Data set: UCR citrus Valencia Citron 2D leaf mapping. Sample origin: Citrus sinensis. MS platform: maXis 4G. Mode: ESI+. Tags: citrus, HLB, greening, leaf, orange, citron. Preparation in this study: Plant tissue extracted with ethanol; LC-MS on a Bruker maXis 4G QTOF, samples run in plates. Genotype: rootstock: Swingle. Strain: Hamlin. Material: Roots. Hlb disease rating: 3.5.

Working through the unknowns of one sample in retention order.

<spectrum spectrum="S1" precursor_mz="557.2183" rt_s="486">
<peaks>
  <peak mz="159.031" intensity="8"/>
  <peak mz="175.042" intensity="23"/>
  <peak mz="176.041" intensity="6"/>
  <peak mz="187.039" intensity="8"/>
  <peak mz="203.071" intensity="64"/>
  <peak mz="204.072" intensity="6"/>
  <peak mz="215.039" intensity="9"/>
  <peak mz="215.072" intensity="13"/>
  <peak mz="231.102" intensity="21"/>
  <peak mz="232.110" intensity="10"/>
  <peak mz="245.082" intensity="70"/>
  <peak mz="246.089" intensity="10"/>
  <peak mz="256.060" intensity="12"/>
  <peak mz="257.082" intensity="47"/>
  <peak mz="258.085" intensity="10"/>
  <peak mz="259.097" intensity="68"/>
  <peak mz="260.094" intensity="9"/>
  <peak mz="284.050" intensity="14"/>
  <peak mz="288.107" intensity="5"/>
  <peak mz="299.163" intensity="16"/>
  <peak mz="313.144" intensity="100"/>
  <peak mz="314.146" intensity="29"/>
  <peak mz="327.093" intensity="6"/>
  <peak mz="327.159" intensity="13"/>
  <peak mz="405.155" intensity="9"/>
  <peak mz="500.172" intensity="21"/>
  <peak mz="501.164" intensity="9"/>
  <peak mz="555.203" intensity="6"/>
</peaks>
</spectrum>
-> C33H33O8+; most likely C33H32O8 as [M+H]+. No structure assigned. Confidence 0.83.
Peak formulas, by exact mass: 405.155: C21H25O8+ | 327.159: C20H23O4+ | 313.144: C19H21O4+ | 299.163: C19H23O3+ | 259.097: C15H15O4+ | 257.082: C15H13O4+ | 245.082: C14H13O4+ | 231.102: C14H15O3+ | 215.072: C13H11O3+ | 203.071: C12H11O3+ | 187.039: C11H7O3+
Ranked candidates for C33H32O8 [M+H]+: C=CC(C)(C)c1c2c(c(OC3c4c(ccc5ccc(=O)oc45)OC(C)(C)C3O)c3ccc(=O)oc13)C=CC(C)(C)O2: 8% | C=CC(C)(C)c1c2c(cc3ccc(=O)oc13)C(OC1c3c(ccc4ccc(=O)oc34)OC(C)(C)C1O)=CC(C)(C)O2: 4% | none of these: 88%

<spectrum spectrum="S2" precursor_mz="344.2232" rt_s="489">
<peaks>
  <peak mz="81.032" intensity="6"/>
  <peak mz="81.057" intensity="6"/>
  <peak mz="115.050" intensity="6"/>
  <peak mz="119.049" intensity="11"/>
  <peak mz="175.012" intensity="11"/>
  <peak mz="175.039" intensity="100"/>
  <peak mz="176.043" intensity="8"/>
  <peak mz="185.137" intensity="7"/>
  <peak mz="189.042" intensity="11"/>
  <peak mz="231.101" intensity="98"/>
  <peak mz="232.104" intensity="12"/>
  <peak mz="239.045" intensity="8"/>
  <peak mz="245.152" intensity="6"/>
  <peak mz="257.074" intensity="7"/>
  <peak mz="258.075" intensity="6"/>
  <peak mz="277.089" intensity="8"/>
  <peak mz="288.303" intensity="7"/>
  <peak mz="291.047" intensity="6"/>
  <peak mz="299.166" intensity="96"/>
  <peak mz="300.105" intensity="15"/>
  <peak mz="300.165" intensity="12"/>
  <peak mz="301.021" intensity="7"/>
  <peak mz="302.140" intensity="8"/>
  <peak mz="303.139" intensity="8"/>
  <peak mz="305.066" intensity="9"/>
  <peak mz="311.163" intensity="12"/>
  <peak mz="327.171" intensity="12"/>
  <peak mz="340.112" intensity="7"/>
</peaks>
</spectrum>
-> Ion formula C21H30NO3+; adduct and structure open. This scan alone may not settle the call. Confidence 0.92.
Peak formulas, by exact mass: 299.166: C19H23O3+ (C2H7N lost) | 245.152: C16H21O2+ (C5H9NO lost) | 231.101: C14H15O3+ | 175.039: C10H7O3+ | 119.049: C8H7O+ | 81.032: C5H5O+

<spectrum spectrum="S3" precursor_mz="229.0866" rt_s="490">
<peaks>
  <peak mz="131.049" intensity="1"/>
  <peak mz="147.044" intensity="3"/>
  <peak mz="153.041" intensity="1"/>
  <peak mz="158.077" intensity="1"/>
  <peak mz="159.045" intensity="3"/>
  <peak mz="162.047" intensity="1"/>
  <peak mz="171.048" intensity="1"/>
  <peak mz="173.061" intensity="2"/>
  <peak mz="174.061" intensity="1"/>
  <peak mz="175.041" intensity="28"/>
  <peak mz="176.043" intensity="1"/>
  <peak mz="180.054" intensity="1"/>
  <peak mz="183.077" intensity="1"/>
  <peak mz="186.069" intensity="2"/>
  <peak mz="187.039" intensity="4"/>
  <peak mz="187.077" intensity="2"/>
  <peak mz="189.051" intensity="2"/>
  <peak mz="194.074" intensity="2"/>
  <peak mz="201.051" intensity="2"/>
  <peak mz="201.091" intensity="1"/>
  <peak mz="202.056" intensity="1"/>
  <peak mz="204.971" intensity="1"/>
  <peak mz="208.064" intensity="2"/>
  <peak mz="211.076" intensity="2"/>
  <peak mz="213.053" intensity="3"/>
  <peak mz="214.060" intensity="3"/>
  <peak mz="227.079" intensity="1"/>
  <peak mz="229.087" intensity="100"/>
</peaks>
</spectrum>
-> Ion formula C14H13O3+; adduct and structure open. This scan alone may not settle the call.

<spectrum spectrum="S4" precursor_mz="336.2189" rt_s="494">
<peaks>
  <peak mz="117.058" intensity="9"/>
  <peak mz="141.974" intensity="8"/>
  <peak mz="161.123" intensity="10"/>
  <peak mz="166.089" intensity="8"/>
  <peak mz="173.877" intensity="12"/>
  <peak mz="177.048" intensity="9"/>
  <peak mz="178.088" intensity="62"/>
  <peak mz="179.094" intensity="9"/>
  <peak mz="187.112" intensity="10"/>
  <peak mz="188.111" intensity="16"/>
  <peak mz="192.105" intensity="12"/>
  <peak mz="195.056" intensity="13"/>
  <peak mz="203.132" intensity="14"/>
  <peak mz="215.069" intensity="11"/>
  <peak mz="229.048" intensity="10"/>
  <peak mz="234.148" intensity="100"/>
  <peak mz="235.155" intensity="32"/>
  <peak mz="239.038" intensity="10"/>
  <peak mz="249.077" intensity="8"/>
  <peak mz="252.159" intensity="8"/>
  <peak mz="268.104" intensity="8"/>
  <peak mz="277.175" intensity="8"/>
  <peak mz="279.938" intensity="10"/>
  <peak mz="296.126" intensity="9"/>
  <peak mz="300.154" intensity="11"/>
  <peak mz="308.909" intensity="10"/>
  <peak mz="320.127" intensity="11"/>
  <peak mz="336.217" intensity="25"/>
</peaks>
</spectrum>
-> Ion formula C19H30NO4+; adduct and structure open. This scan alone may not settle the call.

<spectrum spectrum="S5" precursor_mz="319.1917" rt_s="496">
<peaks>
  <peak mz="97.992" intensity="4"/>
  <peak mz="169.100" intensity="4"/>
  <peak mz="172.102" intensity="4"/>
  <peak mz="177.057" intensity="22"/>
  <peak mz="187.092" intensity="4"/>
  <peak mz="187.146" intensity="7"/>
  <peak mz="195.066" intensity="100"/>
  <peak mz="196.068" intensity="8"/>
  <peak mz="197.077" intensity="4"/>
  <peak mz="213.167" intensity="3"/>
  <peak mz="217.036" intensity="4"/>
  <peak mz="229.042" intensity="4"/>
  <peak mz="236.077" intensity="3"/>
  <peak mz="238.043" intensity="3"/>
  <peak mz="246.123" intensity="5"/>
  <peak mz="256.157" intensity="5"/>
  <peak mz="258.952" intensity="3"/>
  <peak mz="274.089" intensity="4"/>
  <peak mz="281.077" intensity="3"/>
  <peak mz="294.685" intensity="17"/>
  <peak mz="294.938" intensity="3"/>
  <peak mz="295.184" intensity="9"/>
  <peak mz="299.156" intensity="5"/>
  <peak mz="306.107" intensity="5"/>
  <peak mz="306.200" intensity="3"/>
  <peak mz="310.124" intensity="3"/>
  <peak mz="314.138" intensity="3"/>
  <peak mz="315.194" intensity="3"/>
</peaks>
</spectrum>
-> C19H27O4+; most likely C19H26O4 as [M+H]+. No structure assigned. This scan alone may not settle the call. Confidence 0.80.
Peak formulas, by exact mass: 195.066: C10H11O4+ | 187.146: C14H19+ | 169.100: C13H13+
Ranked candidates for C19H26O4 [M+H]+: COc1cc(O)c(CC=C(C)CCC=C(C)C)c(O)c1C(C)=O: 8% | CCc1cc(O)c(CC=C(C)CCC=C(C)C)c(O)c1C(=O)O: 3% | none of these: 89%

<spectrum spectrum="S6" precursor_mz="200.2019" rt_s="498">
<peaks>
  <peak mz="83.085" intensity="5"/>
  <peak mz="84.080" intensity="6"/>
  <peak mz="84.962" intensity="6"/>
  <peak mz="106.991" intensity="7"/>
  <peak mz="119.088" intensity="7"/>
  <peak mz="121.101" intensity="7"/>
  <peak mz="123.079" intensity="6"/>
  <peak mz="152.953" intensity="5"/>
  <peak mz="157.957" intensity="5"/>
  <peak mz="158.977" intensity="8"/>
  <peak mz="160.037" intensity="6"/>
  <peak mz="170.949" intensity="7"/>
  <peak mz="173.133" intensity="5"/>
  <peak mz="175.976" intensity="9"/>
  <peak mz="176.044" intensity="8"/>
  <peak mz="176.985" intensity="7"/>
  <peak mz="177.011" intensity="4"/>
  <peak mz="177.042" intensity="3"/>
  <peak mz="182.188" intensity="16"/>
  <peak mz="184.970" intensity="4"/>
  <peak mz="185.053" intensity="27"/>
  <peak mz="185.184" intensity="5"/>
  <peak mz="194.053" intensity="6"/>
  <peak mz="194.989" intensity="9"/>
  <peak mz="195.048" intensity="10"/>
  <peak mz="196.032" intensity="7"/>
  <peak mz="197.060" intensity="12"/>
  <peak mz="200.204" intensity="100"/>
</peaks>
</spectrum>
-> Small ions: 84.080 C5H10N+, 83.085 C6H11+. Commonly read as 84.080 (lysine or pipecolate immonium), though other structures fit. No confident formula. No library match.

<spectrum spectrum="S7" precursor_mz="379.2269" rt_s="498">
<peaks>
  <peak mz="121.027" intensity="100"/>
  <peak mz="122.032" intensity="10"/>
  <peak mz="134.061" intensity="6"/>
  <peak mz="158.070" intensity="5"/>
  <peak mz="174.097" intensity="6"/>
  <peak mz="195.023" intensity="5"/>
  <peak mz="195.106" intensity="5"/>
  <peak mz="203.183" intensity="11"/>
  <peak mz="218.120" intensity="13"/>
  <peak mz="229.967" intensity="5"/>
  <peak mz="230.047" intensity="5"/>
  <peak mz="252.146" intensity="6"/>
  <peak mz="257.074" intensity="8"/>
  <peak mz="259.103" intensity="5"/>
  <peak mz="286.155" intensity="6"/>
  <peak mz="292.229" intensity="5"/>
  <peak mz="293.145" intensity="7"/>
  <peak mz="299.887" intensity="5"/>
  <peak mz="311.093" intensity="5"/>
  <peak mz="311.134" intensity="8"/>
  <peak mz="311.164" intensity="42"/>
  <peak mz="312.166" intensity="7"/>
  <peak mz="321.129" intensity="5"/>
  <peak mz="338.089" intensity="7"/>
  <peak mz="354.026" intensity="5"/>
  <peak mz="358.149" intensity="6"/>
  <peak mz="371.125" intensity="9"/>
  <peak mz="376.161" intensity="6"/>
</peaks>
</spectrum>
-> Best ion formula, uncertain: C25H31O3+. Another ion of the same compound would help confirm this. Confidence 0.68.
Peak formulas, by exact mass: 311.164: C20H23O3+ (C5H8 lost) | 121.027: C7H5O2+

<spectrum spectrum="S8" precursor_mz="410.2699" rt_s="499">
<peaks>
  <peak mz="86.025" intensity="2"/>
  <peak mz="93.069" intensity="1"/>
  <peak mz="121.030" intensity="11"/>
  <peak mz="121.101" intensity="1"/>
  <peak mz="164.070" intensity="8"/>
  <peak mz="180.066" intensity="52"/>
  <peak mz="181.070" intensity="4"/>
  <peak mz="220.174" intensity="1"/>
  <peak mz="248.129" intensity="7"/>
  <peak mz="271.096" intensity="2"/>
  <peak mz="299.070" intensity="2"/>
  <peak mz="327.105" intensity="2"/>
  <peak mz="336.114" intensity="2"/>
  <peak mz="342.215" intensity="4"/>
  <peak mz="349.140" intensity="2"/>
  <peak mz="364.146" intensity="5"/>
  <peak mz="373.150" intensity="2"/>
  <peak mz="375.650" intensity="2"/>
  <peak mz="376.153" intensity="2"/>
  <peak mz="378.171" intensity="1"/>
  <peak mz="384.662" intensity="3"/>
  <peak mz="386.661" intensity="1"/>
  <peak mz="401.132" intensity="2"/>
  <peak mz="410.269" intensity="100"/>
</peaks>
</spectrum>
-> Tentative formulas, best first: C26H36NO3+, score 0.44. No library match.

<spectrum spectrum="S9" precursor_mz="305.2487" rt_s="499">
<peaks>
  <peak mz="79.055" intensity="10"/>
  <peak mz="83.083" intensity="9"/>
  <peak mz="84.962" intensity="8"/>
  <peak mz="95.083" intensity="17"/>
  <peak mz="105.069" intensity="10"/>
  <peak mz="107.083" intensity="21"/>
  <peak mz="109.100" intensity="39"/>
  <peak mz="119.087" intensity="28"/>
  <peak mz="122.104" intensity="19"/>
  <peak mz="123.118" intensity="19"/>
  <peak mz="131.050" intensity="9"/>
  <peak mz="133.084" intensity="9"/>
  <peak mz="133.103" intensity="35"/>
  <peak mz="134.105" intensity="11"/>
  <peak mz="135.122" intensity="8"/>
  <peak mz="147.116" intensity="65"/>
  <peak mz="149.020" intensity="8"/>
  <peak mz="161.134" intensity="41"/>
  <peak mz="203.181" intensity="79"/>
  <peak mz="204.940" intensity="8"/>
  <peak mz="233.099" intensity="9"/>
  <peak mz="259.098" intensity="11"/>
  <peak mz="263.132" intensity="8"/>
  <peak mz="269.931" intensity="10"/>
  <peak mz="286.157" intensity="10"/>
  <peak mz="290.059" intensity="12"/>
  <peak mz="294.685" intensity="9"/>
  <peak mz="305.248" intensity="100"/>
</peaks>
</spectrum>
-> Best ion formula, uncertain: C20H33O2+. Confidence 0.84.
Peak formulas, by exact mass: 305.248: C20H33O2+ (precursor) | 203.181: C15H23+ | 147.116: C11H15+ | 131.050: C9H7O+ | 123.118: C9H15+ | 119.087: C9H11+ | 109.100: C8H13+ | 105.069: C8H9+ | 79.055: C6H7+

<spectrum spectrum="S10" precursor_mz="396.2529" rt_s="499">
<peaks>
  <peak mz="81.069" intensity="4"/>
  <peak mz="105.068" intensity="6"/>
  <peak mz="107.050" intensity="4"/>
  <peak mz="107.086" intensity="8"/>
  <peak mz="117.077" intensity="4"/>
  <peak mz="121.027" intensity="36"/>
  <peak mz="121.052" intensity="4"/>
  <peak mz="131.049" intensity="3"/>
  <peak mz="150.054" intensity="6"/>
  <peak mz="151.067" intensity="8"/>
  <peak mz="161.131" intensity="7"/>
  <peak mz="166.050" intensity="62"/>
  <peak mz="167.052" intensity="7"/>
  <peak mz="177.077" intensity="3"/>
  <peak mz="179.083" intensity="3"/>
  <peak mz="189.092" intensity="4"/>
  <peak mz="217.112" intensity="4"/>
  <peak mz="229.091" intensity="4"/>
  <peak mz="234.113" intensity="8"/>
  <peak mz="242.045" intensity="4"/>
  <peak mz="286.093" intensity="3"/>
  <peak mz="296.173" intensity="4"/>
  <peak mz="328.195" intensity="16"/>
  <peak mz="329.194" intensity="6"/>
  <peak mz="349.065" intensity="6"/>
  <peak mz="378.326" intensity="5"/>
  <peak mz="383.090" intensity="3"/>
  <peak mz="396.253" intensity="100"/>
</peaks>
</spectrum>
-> Best ion formula, uncertain: C25H34NO3+. This scan alone may not settle the call. Confidence 0.88.
Peak formulas, by exact mass: 396.253: C25H34NO3+ (precursor) | 234.113: C13H16NO3+ | 189.092: C12H13O2+ | 166.050: C8H8NO3+ | 161.131: C12H17+ | 150.054: C8H8NO2+ | 131.049: C9H7O+ | 121.027: C7H5O2+ | 107.086: C8H11+ | 107.050: C7H7O+ | 105.068: C8H9+ | 81.069: C6H9+

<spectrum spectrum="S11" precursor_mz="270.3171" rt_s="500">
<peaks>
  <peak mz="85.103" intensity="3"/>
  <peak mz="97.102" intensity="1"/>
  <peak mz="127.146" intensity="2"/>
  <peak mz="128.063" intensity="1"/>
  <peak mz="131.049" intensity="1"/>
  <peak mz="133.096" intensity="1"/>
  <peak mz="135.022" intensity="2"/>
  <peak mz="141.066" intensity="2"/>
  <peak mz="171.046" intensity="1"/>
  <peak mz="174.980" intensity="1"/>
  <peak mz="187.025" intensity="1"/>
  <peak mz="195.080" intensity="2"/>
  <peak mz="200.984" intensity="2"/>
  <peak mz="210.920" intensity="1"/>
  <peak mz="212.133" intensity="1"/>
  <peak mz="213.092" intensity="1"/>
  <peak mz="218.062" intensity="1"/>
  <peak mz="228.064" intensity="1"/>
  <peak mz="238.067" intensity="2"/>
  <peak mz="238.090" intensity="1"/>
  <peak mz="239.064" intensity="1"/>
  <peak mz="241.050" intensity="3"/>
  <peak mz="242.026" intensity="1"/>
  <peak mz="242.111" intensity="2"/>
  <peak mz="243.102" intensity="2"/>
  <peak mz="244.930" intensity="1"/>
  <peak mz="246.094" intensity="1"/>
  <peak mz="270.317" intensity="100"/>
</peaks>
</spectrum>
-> Best ion formula, uncertain: C18H40N+. This scan alone may not settle the call.

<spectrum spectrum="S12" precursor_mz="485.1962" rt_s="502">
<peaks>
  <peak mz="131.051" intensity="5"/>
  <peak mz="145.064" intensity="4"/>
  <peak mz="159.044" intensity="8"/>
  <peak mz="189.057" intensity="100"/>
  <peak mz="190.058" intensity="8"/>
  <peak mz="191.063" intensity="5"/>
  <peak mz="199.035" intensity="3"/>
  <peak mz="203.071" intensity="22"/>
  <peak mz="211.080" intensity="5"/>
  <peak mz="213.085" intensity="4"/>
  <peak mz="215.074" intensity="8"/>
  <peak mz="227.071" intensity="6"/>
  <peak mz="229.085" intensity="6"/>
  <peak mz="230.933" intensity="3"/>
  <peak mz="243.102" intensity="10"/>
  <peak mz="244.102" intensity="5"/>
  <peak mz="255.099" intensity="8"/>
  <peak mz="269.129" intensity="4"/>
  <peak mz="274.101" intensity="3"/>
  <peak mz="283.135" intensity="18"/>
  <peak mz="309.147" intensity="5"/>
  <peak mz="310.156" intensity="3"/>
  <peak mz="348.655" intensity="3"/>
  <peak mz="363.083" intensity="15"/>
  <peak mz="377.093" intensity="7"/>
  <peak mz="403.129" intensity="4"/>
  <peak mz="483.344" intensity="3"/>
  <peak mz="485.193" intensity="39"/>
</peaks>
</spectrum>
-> Best ion formula, uncertain: C30H29O6+. This scan alone may not settle the call.

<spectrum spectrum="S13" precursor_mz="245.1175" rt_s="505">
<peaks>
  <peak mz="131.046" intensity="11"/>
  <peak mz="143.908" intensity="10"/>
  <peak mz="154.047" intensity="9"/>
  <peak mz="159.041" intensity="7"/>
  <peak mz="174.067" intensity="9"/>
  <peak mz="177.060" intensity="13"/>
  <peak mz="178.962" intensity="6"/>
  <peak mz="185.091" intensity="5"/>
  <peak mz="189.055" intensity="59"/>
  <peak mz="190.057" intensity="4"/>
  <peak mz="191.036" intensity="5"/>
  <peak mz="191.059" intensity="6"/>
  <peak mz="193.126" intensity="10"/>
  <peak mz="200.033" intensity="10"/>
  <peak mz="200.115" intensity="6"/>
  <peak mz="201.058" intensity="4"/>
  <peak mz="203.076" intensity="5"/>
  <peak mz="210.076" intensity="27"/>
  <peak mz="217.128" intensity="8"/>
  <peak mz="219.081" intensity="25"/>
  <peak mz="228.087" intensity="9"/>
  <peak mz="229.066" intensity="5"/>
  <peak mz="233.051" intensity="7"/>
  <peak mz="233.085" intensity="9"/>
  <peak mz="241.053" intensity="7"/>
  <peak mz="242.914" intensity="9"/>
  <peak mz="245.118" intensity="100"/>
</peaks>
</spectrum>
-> [M+H]+ of C15H16O3; a weak lead is Osthole, COc1ccc2ccc(=O)oc2c1CC=C(C)C or something close to it.

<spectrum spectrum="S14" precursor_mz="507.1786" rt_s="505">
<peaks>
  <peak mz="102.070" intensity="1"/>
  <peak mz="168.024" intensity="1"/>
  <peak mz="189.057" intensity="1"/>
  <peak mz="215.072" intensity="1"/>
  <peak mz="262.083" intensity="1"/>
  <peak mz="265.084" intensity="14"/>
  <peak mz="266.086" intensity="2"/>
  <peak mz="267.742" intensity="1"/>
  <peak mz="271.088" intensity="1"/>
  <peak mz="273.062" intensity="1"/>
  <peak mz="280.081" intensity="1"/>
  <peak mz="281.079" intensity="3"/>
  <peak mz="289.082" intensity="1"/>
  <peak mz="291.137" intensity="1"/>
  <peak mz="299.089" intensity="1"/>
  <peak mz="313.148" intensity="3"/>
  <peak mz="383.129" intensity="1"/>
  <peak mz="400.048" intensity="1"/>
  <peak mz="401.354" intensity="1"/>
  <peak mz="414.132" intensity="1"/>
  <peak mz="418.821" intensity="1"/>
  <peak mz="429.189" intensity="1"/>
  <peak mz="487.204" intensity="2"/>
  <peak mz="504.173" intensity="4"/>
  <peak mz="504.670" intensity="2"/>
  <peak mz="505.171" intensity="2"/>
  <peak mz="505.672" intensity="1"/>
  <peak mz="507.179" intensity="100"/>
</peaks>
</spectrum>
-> Best ion formula, uncertain: C30H28NaO6+. This scan alone may not settle the call.

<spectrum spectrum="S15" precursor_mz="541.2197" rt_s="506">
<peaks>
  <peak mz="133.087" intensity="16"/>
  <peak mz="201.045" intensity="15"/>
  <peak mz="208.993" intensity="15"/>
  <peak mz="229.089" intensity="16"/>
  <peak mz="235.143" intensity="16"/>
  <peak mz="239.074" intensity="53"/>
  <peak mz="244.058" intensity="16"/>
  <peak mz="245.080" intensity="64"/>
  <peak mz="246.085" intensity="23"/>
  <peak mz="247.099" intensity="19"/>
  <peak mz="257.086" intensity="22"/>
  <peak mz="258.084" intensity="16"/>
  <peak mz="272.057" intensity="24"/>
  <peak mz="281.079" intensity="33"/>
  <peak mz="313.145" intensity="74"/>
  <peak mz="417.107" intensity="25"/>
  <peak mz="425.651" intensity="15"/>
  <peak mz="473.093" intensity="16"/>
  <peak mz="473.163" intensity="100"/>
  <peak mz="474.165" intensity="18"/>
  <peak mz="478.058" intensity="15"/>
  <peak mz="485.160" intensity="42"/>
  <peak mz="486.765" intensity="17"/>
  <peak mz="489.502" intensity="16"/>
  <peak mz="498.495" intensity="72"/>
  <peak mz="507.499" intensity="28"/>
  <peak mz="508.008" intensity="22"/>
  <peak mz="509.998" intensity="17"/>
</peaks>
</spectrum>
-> Ion formula C33H33O7+; adduct and structure open. This scan alone may not settle the call. Much of the strong signal is not assigned to this ion.
